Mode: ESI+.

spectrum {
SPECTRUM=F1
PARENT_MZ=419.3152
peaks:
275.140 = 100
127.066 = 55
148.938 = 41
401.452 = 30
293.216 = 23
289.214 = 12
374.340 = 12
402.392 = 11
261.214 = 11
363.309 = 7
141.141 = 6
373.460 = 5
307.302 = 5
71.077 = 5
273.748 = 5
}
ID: Composition C26H43O4+; not identified further. This scan alone may not settle the call. Much of the strong signal is not assigned to this ion. Retention 42.4 min.

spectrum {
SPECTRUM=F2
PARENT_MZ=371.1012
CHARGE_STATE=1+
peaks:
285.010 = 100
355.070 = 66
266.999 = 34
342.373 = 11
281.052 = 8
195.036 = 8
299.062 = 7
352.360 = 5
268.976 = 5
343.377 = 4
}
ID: Reads as siloxane background ion. This scan alone may not settle the call. Retention 41.4 min.

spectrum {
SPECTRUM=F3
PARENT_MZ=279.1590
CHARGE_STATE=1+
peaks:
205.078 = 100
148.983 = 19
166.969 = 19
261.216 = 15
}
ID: Composition C16H23O4+; not identified further. This scan alone may not settle the call. Much of the strong signal is not assigned to this ion. Retention 40.5 min.

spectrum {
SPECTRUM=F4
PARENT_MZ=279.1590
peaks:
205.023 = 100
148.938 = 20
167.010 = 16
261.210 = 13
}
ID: Composition C16H23O4+; not identified further. This scan alone may not settle the call. Much of the strong signal is not assigned to this ion. Retention 42.5 min.

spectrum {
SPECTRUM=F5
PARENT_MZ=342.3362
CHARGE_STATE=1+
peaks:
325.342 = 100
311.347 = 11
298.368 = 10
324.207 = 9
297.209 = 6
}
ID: Best ion formula, uncertain: C21H44NO2+. Much of the strong signal is not assigned to this ion. Retention 41.0 min.

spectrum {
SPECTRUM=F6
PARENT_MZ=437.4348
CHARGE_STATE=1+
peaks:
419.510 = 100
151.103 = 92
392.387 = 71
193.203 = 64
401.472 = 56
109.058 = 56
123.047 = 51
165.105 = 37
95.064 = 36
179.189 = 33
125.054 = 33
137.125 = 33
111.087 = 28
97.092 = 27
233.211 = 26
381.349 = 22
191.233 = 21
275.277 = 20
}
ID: Composition C29H57O2+; not identified further. This scan alone may not settle the call. Much of the strong signal is not assigned to this ion. Retention 40.7 min.

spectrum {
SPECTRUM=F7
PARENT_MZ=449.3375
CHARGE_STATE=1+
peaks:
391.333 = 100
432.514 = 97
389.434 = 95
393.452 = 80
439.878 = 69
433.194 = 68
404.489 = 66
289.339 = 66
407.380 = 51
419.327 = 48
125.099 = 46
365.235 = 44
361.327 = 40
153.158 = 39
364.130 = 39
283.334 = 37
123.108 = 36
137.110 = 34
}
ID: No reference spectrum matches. No formula scored well. Precursor loses CH2O to 419.327. Retention 41.6 min.

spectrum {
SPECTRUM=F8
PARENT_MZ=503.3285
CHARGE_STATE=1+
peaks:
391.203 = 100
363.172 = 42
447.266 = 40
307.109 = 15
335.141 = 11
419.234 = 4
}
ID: [M+H]+ of C30H47O4P; a weak lead is bis(2,4-ditert-butylphenyl) ethyl phosphate, CCOP(=O)(Oc1ccc(C(C)(C)C)cc1C(C)(C)C)Oc1ccc(C(C)(C)C)cc1C(C)(C)C or something close to it. Likely class: Organic phosphoric acids and derivatives. Retention 42.5 min.
Structure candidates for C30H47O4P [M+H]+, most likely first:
  bis(2,4-ditert-butylphenyl) ethyl phosphate, CCOP(=O)(Oc1ccc(C(C)(C)C)cc1C(C)(C)C)Oc1ccc(C(C)(C)C)cc1C(C)(C)C, p=38%
  other, p=62%
Assigned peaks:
  307.109 C16H20O4P+
  335.141 C18H24O4P+
  363.172 C20H28O4P+
  391.203 C22H32O4P+
  419.234 C24H36O4P+
  447.266 C26H40O4P+

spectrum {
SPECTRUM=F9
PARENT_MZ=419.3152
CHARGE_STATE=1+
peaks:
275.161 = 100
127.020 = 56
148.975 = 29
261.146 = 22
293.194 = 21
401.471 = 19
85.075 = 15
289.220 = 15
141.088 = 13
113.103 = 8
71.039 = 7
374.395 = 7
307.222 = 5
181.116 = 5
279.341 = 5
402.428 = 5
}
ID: Composition C26H43O4+; not identified further. This scan alone may not settle the call. Much of the strong signal is not assigned to this ion. Retention 41.3 min.

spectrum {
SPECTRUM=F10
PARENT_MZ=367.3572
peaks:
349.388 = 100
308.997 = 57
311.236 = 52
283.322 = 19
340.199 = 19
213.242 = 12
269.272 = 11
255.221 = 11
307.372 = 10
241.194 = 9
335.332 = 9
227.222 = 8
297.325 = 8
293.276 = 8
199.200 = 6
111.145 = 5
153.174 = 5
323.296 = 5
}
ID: Best ion formula, uncertain: C24H47O2+. Much of the strong signal is not assigned to this ion. Retention 42.0 min.

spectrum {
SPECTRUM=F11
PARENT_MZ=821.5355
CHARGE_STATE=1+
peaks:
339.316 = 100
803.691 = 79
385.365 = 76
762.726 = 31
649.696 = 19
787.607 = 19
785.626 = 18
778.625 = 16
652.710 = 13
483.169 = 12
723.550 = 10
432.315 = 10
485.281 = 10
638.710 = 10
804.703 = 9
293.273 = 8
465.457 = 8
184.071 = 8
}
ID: Best ion formula, uncertain: C46H78O10P+. This ion alone may not settle the call. Retention 42.3 min.

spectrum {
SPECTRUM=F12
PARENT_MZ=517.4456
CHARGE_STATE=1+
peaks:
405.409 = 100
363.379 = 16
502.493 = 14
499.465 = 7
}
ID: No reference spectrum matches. Tentative formulas, best first: C30H61O6+ 0.61. The first would be C30H60O6 as [M+H]+. Retention 42.3 min.

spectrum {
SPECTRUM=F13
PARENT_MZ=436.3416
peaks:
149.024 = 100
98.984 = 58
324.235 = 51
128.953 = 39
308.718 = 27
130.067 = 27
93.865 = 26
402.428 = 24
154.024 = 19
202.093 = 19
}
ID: Best ion formula, uncertain: C26H46NO4+. Retention 41.2 min.

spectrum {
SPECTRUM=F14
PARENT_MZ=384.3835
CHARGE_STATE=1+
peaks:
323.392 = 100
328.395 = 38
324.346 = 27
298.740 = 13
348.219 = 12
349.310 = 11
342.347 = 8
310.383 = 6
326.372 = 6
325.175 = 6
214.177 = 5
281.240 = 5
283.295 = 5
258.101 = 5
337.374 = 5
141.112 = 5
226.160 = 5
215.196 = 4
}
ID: Best ion formula, uncertain: C24H50NO2+. Much of the strong signal is not assigned to this ion. Retention 40.6 min.

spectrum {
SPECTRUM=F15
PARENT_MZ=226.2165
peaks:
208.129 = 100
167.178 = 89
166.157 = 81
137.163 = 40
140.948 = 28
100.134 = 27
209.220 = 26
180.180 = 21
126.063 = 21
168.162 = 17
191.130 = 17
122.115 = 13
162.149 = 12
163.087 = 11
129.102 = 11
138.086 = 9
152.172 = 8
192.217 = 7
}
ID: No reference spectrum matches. No formula scored well. Retention 41.0 min.

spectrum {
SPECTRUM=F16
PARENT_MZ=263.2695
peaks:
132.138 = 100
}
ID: Best ion formula, uncertain: C14H35N2O2+. This scan alone may not settle the call. Retention 42.4 min.
Assigned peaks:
  132.138 C7H18NO+

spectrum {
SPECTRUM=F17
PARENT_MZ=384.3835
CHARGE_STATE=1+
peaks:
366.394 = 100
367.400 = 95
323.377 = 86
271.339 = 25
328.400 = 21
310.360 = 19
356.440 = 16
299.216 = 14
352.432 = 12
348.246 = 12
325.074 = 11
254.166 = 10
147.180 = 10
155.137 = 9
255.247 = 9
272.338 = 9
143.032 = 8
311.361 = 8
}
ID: Best ion formula, uncertain: C24H50NO2+. Much of the strong signal is not assigned to this ion. Retention 41.6 min.

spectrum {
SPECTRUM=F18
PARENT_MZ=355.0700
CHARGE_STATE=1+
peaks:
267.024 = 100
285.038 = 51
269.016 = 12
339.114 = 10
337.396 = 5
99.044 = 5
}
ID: Reads as siloxane background ion. This scan alone may not settle the call. Retention 41.7 min.

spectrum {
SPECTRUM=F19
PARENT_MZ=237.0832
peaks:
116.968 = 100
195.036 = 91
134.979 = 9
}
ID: Probably not a sample metabolite as such: calcium adduct ion, CaC8H21O3S+. Retention 42.4 min.

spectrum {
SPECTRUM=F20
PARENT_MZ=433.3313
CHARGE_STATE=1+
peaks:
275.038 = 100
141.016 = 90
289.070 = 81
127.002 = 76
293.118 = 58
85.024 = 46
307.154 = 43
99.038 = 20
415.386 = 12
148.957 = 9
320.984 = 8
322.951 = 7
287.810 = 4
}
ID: Best ion formula, uncertain: C27H45O4+. This scan alone may not settle the call. Much of the strong signal is not assigned to this ion. Retention 42.8 min.

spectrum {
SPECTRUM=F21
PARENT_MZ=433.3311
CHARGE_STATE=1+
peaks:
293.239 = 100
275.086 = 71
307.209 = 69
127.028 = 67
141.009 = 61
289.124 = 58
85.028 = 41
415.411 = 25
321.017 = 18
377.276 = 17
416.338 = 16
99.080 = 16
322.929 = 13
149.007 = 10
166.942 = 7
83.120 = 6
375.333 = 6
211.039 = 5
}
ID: Best ion formula, uncertain: C27H45O4+. This scan alone may not settle the call. Much of the strong signal is not assigned to this ion. Retention 41.8 min.

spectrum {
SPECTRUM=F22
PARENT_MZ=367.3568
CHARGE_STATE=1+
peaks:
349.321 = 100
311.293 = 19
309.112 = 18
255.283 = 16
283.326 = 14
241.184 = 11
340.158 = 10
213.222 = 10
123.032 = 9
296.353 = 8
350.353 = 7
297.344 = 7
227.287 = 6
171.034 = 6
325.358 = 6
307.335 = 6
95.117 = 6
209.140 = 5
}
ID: Best ion formula, uncertain: C24H47O2+. Much of the strong signal is not assigned to this ion. Retention 40.8 min.

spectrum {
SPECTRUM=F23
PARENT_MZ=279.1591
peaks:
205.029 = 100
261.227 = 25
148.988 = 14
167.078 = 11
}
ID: Composition C16H23O4+; not identified further. This scan alone may not settle the call. Much of the strong signal is not assigned to this ion. Retention 41.5 min.

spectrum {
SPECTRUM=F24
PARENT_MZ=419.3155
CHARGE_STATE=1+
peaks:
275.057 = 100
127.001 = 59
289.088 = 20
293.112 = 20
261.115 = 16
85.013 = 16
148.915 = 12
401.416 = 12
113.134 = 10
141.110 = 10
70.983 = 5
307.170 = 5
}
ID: Composition C26H43O4+; not identified further. This scan alone may not settle the call. Much of the strong signal is not assigned to this ion. Retention 40.3 min.

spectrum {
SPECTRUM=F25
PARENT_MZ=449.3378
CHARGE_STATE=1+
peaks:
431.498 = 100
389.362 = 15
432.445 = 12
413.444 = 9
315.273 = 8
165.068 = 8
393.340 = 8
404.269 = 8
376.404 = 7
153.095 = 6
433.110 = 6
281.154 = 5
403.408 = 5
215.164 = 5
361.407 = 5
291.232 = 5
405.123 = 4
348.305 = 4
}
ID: Best ion formula, uncertain: C26H45N2O4+. This scan alone may not settle the call. Much of the strong signal is not assigned to this ion. Retention 40.6 min.

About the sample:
Organism: Homo sapiens
Acquired on: LTQ Orbitrap Velos
Time: 48 h
Material: primary lung fibroblasts
Treatment: mock infection (no virus)
Method: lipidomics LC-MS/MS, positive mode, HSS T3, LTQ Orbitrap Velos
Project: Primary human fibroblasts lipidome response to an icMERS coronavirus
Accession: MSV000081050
